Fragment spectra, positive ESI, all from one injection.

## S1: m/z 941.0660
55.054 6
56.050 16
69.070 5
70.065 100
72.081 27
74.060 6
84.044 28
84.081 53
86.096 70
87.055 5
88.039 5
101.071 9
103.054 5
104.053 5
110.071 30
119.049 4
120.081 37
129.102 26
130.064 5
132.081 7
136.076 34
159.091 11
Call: By mass alone: 159.091 C10H11N2+, 132.081 C9H10N+, 110.071 C5H8N3+, 101.071 C4H9N2O+, 88.039 C3H6NO2+, 87.055 C3H7N2O+, 86.096 C5H12N+, 84.081 C5H10N+, 84.044 C4H6NO+, 74.060 C3H8NO+, 72.081 C4H10N+, 70.065 C4H8N+, 69.070 C5H9+, 56.050 C3H6N+, 55.054 C4H7+. No confident formula. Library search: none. It comes off at 5.7 min.

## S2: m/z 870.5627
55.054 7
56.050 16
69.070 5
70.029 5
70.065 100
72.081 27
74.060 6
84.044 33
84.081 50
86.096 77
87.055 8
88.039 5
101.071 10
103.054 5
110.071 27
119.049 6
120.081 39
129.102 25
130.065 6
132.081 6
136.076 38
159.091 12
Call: By mass alone: 159.091 C10H11N2+, 132.081 C9H10N+, 130.065 C9H8N+, 110.071 C5H8N3+, 101.071 C4H9N2O+, 87.055 C3H7N2O+, 86.096 C5H12N+, 84.081 C5H10N+, 84.044 C4H6NO+, 74.060 C3H8NO+, 72.081 C4H10N+, 70.065 C4H8N+, 70.029 C3H4NO+, 69.070 C5H9+, 56.050 C3H6N+, 55.054 C4H7+. No confident formula. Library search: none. It comes off at 5.8 min.

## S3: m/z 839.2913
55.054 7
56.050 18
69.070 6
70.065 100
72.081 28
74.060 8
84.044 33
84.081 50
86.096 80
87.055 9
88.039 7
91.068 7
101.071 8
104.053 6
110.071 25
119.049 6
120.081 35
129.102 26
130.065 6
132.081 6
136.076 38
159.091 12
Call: By mass alone: 159.091 C10H11N2+, 132.081 C9H10N+, 130.065 C9H8N+, 110.071 C5H8N3+, 101.071 C4H9N2O+, 88.039 C3H6NO2+, 87.055 C3H7N2O+, 86.096 C5H12N+, 84.081 C5H10N+, 84.044 C4H6NO+, 74.060 C3H8NO+, 72.081 C4H10N+, 70.065 C4H8N+, 69.070 C5H9+, 56.050 C3H6N+, 55.054 C4H7+. No confident formula. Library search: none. It comes off at 5.8 min.

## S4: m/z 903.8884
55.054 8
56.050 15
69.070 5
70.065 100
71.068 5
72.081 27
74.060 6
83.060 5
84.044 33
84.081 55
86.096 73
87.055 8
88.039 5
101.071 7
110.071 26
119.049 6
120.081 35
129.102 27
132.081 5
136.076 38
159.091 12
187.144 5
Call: By mass alone: 159.091 C10H11N2+, 132.081 C9H10N+, 110.071 C5H8N3+, 101.071 C4H9N2O+, 88.039 C3H6NO2+, 87.055 C3H7N2O+, 86.096 C5H12N+, 84.081 C5H10N+, 84.044 C4H6NO+, 74.060 C3H8NO+, 72.081 C4H10N+, 70.065 C4H8N+, 69.070 C5H9+, 56.050 C3H6N+, 55.054 C4H7+. No confident formula. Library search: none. It comes off at 5.8 min.

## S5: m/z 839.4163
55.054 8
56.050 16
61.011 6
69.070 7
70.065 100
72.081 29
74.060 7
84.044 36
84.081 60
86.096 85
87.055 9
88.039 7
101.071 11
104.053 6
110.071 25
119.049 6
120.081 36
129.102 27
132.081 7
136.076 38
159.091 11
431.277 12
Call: By mass alone: 159.091 C10H11N2+, 132.081 C9H10N+, 110.071 C5H8N3+, 101.071 C4H9N2O+, 88.039 C3H6NO2+, 87.055 C3H7N2O+, 86.096 C5H12N+, 84.081 C5H10N+, 84.044 C4H6NO+, 74.060 C3H8NO+, 72.081 C4H10N+, 70.065 C4H8N+, 69.070 C5H9+, 56.050 C3H6N+, 55.054 C4H7+. No confident formula. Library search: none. It comes off at 5.8 min.

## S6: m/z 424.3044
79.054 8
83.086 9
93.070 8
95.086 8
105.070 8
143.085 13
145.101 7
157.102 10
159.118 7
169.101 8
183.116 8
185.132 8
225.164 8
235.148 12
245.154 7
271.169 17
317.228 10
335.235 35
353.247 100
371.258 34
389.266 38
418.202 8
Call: [M+NH4]+ of C24H38O5; best candidate, uncertain: 7-Ketodeoxycholic acid, CC(CCC(=O)O)C1CCC2C3C(=O)CC4CC(O)CCC4(C)C3CC(O)C12C. Class: Steroids and steroid derivatives. It comes off at 5.8 min.
Candidates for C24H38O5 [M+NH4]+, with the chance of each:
7-Ketodeoxycholic acid, CC(CCC(=O)O)C1CCC2C3C(=O)CC4CC(O)CCC4(C)C3CC(O)C12C (63%)
other (37%)
Peak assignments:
371.258 C24H35O3+ loss of 2 H2O + NH3
353.247 C24H33O2+ loss of H9NO3
225.164 C17H21+
185.132 C14H17+
183.116 C14H15+
169.101 C13H13+
157.102 C12H13+
145.101 C11H13+
143.085 C11H11+
105.070 C8H9+
95.086 C7H11+
93.070 C7H9+
83.086 C6H11+
79.054 C6H7+

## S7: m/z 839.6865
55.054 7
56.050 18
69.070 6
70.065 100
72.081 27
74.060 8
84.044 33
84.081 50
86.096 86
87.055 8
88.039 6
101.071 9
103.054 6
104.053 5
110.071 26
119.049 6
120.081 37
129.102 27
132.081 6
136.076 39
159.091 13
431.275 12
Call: By mass alone: 159.091 C10H11N2+, 132.081 C9H10N+, 110.071 C5H8N3+, 103.054 C8H7+, 101.071 C4H9N2O+, 88.039 C3H6NO2+, 87.055 C3H7N2O+, 86.096 C5H12N+, 84.081 C5H10N+, 84.044 C4H6NO+, 74.060 C3H8NO+, 72.081 C4H10N+, 70.065 C4H8N+, 69.070 C5H9+, 56.050 C3H6N+, 55.054 C4H7+. No confident formula. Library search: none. It comes off at 5.8 min.

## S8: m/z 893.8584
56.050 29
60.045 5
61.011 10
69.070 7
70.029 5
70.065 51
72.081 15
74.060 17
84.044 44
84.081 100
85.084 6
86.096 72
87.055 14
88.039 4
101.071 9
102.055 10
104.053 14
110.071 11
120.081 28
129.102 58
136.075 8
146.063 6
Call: By mass alone: 110.071 C5H8N3+, 102.055 C4H8NO2+, 101.071 C4H9N2O+, 87.055 C3H7N2O+, 86.096 C5H12N+, 84.081 C5H10N+, 84.044 C4H6NO+, 74.060 C3H8NO+, 72.081 C4H10N+, 70.065 C4H8N+, 70.029 C3H4NO+, 69.070 C5H9+, 56.050 C3H6N+. No confident formula. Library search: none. It comes off at 5.8 min.

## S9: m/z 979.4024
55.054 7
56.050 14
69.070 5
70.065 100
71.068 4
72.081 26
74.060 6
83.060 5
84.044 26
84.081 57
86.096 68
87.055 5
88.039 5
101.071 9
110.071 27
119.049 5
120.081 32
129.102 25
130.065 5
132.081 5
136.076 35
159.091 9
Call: By mass alone: 159.091 C10H11N2+, 110.071 C5H8N3+, 101.071 C4H9N2O+, 87.055 C3H7N2O+, 86.096 C5H12N+, 84.081 C5H10N+, 84.044 C4H6NO+, 83.060 C4H7N2+, 74.060 C3H8NO+, 72.081 C4H10N+, 70.065 C4H8N+, 69.070 C5H9+, 56.050 C3H6N+, 55.054 C4H7+. No confident formula. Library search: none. It comes off at 5.8 min.

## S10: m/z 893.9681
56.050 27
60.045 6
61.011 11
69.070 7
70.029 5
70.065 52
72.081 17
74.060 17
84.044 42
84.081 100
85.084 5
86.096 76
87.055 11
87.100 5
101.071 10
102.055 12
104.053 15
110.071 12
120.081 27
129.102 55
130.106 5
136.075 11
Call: By mass alone: 110.071 C5H8N3+, 102.055 C4H8NO2+, 101.071 C4H9N2O+, 87.055 C3H7N2O+, 86.096 C5H12N+, 84.081 C5H10N+, 84.044 C4H6NO+, 74.060 C3H8NO+, 72.081 C4H10N+, 70.065 C4H8N+, 69.070 C5H9+, 60.045 C2H6NO+, 56.050 C3H6N+. No confident formula. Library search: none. It comes off at 5.8 min.

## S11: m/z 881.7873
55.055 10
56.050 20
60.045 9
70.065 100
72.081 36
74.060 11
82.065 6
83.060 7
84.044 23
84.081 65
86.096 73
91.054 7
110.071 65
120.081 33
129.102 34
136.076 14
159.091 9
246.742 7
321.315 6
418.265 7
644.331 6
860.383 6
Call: By mass alone: 159.091 C10H11N2+, 110.071 C5H8N3+, 91.054 C7H7+, 86.096 C5H12N+, 84.081 C5H10N+, 84.044 C4H6NO+, 83.060 C4H7N2+, 82.065 C5H8N+, 74.060 C3H8NO+, 72.081 C4H10N+, 70.065 C4H8N+, 60.045 C2H6NO+, 56.050 C3H6N+, 55.055 C4H7+. No confident formula. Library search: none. It comes off at 5.8 min.

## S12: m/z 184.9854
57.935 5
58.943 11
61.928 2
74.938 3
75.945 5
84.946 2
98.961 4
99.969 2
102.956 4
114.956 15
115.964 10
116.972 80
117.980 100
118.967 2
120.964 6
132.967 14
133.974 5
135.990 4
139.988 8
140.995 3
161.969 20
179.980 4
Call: Likely inorganic or metal-containing ion. It comes off at 5.8 min.

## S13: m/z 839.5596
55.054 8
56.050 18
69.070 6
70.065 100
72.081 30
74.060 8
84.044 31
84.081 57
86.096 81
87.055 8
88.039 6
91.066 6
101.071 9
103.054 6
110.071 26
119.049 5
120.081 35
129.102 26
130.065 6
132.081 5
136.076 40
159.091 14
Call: By mass alone: 159.091 C10H11N2+, 132.081 C9H10N+, 130.065 C9H8N+, 110.071 C5H8N3+, 103.054 C8H7+, 101.071 C4H9N2O+, 88.039 C3H6NO2+, 87.055 C3H7N2O+, 86.096 C5H12N+, 84.081 C5H10N+, 84.044 C4H6NO+, 74.060 C3H8NO+, 72.081 C4H10N+, 70.065 C4H8N+, 69.070 C5H9+, 56.050 C3H6N+, 55.054 C4H7+. No confident formula. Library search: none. It comes off at 5.8 min.

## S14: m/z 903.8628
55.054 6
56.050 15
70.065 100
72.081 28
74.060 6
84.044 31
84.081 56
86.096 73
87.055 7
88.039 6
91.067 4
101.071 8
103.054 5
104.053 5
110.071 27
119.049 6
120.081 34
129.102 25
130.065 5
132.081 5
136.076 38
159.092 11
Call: By mass alone: 159.092 C10H11N2+, 110.071 C5H8N3+, 101.071 C4H9N2O+, 88.039 C3H6NO2+, 87.055 C3H7N2O+, 86.096 C5H12N+, 84.081 C5H10N+, 84.044 C4H6NO+, 74.060 C3H8NO+, 72.081 C4H10N+, 70.065 C4H8N+, 56.050 C3H6N+, 55.054 C4H7+. No confident formula. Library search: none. It comes off at 5.8 min.

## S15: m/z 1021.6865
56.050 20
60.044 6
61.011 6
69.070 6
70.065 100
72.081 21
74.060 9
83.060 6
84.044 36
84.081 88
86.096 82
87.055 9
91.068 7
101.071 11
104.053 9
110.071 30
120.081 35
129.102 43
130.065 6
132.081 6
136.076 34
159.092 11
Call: Best ion formula, uncertain: C54H98N2NaO14+. This ion alone may not settle the call. It comes off at 5.9 min.
Peak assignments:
159.092 C10H11N2+
132.081 C9H10N+
130.065 C9H8N+
101.071 C4H9N2O+
87.055 C3H7N2O+
86.096 C5H12N+
84.081 C5H10N+
84.044 C4H6NO+
83.060 C4H7N2+
74.060 C3H8NO+
72.081 C4H10N+
70.065 C4H8N+
69.070 C5H9+
60.044 C2H6NO+
56.050 C3H6N+

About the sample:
Sample origin: Mus musculus
Acquired on: Q Exactive
Sample metadata: extract: 70% methanol; material: liver
Project: BAAT knockout mouse metabolome
